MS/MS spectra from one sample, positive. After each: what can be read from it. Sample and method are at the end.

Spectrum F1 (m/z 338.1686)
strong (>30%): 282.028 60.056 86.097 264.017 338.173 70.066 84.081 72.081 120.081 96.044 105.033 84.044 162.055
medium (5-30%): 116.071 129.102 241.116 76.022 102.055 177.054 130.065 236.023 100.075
Likely formula C16H23N3O5 ([M+H]+, ion C16H24N3O5+). This scan alone may not settle the call. Retention time: 1.5 min.
Peaks: 70.066 = C4H8N+; 72.081 = C4H10N+; 84.044 = C4H6NO+; 84.081 = C5H10N+; 86.097 = C5H12N+; 96.044 = C5H6NO+; 100.075 = C5H10NO+; 102.055 = C4H8NO2+; 105.033 = C7H5O+; 116.071 = C5H10NO2+; 120.081 = C8H10N+; 129.102 = C6H13N2O+; 130.065 = C9H8N+; 162.055 = C9H8NO2+ (C7H16N2O3 lost); 177.054 = C10H9O3+ (C6H15N3O2 lost); 338.173 = C16H24N3O5+ precursor

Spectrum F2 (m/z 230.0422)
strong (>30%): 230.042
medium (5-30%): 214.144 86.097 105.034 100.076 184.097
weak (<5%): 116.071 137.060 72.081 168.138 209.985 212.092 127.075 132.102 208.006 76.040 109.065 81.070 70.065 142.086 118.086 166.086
By mass alone: 118.086 C5H12NO2+, 116.071 C5H10NO2+, 76.040 C2H6NO2+, 72.081 C4H10N+, 70.065 C4H8N+. Retention time: 1.5 min.

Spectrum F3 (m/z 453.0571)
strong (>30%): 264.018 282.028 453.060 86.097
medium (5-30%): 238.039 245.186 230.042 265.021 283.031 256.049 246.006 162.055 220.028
Candidate ion formulas, none certain: C18H17N2O10S+ 0.09. By mass alone: 86.097 C5H12N+. Retention time: 1.6 min.

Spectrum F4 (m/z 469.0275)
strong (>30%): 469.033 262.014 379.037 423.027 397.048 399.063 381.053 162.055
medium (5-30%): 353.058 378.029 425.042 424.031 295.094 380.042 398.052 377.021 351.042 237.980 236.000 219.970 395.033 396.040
Not annotated. Retention time: 1.6 min.

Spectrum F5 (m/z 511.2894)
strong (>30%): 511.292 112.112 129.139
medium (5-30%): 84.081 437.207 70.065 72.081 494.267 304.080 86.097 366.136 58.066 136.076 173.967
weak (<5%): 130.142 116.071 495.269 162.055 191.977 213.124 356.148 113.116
Ion formula probably C28H39N4O5+. Retention time: 1.6 min.
Peaks: 58.066 = C3H8N+; 70.065 = C4H8N+; 72.081 = C4H10N+; 84.081 = C5H10N+; 86.097 = C5H12N+; 112.112 = C7H14N+; 116.071 = C5H10NO2+; 129.139 = C7H17N2+; 136.076 = C8H10NO+; 162.055 = C9H8NO2+; 213.124 = C10H17N2O3+; 304.080 = C13H12N4O5+•; 437.207 = C25H29N2O5+ (C3H10N2 lost); 494.267 = C28H36N3O5+ (NH3 lost); 511.292 = C28H39N4O5+ precursor

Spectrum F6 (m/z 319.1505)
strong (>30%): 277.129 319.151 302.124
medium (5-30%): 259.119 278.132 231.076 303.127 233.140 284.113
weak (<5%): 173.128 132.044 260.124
Ion formula probably C14H19N6O3+. Retention time: 1.6 min.
Peaks: 231.076 = C12H11N2O3+ (C2H8N4 lost); 233.140 = C12H17N4O+ (C2H2N2O2 lost); 259.119 = C13H15N4O2+ (CH4N2O lost); 277.129 = C13H17N4O3+ (CH2N2 lost); 284.113 = C14H14N5O2+ (H2O + NH3 lost); 302.124 = C14H16N5O3+ (NH3 lost); 319.151 = C14H19N6O3+ precursor

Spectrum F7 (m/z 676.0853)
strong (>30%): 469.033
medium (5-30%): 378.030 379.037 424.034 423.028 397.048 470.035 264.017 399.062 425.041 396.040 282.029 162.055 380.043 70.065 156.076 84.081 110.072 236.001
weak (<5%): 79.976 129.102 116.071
By mass alone: 156.076 C6H10N3O2+, 84.081 C5H10N+, 70.065 C4H8N+. Retention time: 1.6 min.

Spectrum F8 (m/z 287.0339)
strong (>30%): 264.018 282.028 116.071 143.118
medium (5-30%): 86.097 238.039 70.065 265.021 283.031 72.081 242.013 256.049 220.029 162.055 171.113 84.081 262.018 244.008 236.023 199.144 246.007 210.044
Precursor loses CH3NO to 242.013. By mass alone: 86.097 C5H12N+, 84.081 C5H10N+, 72.081 C4H10N+, 70.065 C4H8N+. Retention time: 1.6 min.

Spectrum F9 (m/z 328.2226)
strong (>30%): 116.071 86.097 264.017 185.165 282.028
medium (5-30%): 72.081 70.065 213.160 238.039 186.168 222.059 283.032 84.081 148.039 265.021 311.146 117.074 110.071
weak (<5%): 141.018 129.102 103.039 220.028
Tentatively Leu-Val-Pro, CC(C)CC(N)C(=O)NC(C(=O)N1CCCC1C(=O)O)C(C)C or a related isomer (C16H29N3O4, [M+H]+). Retention time: 1.6 min.
Peaks: 70.065 = C4H8N+; 72.081 = C4H10N+; 84.081 = C5H10N+; 86.097 = C5H12N+; 103.039 = C4H7O3+; 110.071 = C5H8N3+; 116.071 = C5H10NO2+; 129.102 = C6H13N2O+ (C10H17NO3 lost); 141.018 = C6H5O4+ (C10H25N3 lost); 148.039 = C8H6NO2+ (C8H24N2O2 lost); 185.165 = C10H21N2O+ (C6H9NO3 lost); 213.160 = C11H21N2O2+ (C5H9NO2 lost)
Candidates for C16H29N3O4 [M+H]+, with the chance of each: 0.10 Ile-Val-Pro, CCC(C)C(N)C(=O)NC(C(=O)N1CCCC1C(=O)O)C(C)C; 0.08 Val-Ile-Pro, CCC(C)C(NC(=O)C(N)C(C)C)C(=O)N1CCCC1C(=O)O; 0.06 Leu-Val-Pro, CC(C)CC(N)C(=O)NC(C(=O)N1CCCC1C(=O)O)C(C)C; 0.04 Val-Leu-Pro, CC(C)CC(NC(=O)C(N)C(C)C)C(=O)N1CCCC1C(=O)O; 0.72 none of these

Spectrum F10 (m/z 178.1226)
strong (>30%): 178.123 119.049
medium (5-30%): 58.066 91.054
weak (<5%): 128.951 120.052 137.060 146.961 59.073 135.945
[M]+ of C11H16NO, probably trimethyl(phenacyl)azanium, C[N+](C)(C)CC(=O)c1ccccc1. This scan alone may not settle the call. Retention time: 1.7 min.
Peaks: 58.066 = C3H8N+ dimethyliminium; 91.054 = C7H7+ (C4H9NO lost); 119.049 = C8H7O+ from *CC(=O)c1ccccc1; 178.123 = C11H16NO+ precursor
Candidates for C11H16NO [M]+, with the chance of each: 0.72 trimethyl(phenacyl)azanium, C[N+](C)(C)CC(=O)c1ccccc1; 0.28 none of these

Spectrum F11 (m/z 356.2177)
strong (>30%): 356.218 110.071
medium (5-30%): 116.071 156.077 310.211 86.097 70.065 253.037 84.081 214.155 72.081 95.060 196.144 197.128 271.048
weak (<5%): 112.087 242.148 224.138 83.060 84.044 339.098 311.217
Likely formula C17H29N3O5 ([M+H]+, ion C17H30N3O5+). This scan alone may not settle the call. Retention time: 1.7 min.
Peaks: 70.065 = C4H8N+; 72.081 = C4H10N+; 83.060 = C4H7N2+; 84.044 = C4H6NO+; 84.081 = C5H10N+; 86.097 = C5H12N+; 95.060 = C5H7N2+; 110.071 = C5H8N3+; 112.087 = C5H10N3+; 116.071 = C5H10NO2+; 156.077 = C6H10N3O2+; 196.144 = C10H18N3O+ (C7H12O4 lost); 197.128 = C10H17N2O2+ (C7H13NO3 lost); 214.155 = C10H20N3O2+ (C7H10O3 lost); 224.138 = C11H18N3O2+ (C6H12O3 lost); 310.211 = C16H28N3O3+ (CH2O2 lost); 356.218 = C17H30N3O5+ precursor

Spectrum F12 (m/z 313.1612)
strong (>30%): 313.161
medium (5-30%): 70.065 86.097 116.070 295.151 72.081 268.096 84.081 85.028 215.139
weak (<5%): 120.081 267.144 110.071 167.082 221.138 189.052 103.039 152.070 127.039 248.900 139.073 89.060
Candidate ion formulas, none certain: C11H25N2O8+ 0.11. Precursor loses H2O to 295.151. By mass alone: 116.070 C5H10NO2+, 103.039 C4H7O3+, 89.060 C4H9O2+, 86.097 C5H12N+, 85.028 C4H5O2+, 84.081 C5H10N+, 72.081 C4H10N+, 70.065 C4H8N+. Retention time: 1.7 min.

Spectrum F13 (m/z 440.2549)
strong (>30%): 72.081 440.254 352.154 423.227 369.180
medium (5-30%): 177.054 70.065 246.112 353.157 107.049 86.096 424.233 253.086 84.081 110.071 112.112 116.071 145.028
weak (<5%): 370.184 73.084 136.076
Candidate ion formulas, none certain: C25H34N3O4+ 0.48. Precursor loses NH3 to 423.227. By mass alone: 116.071 C5H10NO2+, 112.112 C7H14N+, 107.049 C7H7O+, 86.096 C5H12N+, 84.081 C5H10N+, 72.081 C4H10N+, 70.065 C4H8N+. Retention time: 1.7 min.

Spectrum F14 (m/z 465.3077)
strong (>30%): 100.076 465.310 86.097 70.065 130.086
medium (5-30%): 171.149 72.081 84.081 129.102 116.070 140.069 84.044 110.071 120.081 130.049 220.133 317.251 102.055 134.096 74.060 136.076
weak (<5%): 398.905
Likely formula C24H40N4O5 ([M+H]+, ion C24H41N4O5+). Retention time: 1.7 min.
Peaks: 70.065 = C4H8N+; 72.081 = C4H10N+; 74.060 = C3H8NO+; 84.044 = C4H6NO+; 84.081 = C5H10N+; 86.097 = C5H12N+; 100.076 = C5H10NO+; 102.055 = C4H8NO2+; 110.071 = C5H8N3+; 116.070 = C5H10NO2+; 120.081 = C8H10N+; 129.102 = C6H13N2O+; 130.049 = C5H8NO3+; 130.086 = C6H12NO2+; 134.096 = C9H12N+; 136.076 = C8H10NO+; 140.069 = C5H8N4O+•; 171.149 = C9H19N2O+; 220.133 = C13H18NO2+; 465.310 = C24H41N4O5+ precursor
Candidates for C24H40N4O5 [M+H]+, with the chance of each: 0.11 CC(=O)NCCCNCCCCN(CCCNC(=O)C(C)O)C(=O)CCc1ccc(O)cc1 (in silico); 0.89 none of these

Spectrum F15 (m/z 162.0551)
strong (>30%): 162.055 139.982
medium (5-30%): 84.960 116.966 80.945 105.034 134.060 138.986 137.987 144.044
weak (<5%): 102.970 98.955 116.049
Probably not a sample metabolite as such: magnesium adduct ion, MgC3H12N3OS+. Retention time: 1.7 min.

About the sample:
Source: Mus musculus
Acquired on: Q Exactive
Strain: C57BL/6N
Method: C18 UHPLC, Q Exactive, positive mode
Material: feces
Title: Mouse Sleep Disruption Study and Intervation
